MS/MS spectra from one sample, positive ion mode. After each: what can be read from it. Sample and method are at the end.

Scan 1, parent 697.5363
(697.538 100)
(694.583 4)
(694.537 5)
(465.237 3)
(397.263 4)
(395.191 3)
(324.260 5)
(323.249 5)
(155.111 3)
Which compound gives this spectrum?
Tentative composition C42H74NaO6+. This ion alone may not settle the call. It comes off at 15.3 min.

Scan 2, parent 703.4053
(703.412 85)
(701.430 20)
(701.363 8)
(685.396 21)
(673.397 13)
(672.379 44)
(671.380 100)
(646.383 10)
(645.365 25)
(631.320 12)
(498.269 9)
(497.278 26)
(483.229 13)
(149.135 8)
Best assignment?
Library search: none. No formula scored well. Neutral losses: H2O to 685.396, CH2O to 673.397, CH4O to 671.380. It comes off at 15.5 min.

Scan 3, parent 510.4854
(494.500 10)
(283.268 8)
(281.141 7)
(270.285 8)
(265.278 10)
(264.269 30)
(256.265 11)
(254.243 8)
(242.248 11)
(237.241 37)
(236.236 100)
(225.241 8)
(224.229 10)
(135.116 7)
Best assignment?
The ion is C32H64NO3+. This scan alone may not settle the call. It comes off at 15.5 min.

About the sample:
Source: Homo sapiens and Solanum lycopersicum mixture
MS platform: maXis
Sample metadata: material: mixture of human serum (NIST SRM 1950), human fecal extracts and tomato seedling extract; extract: 70/30 methanol/water, SPE Oasis HLB; serum percent: 0
Data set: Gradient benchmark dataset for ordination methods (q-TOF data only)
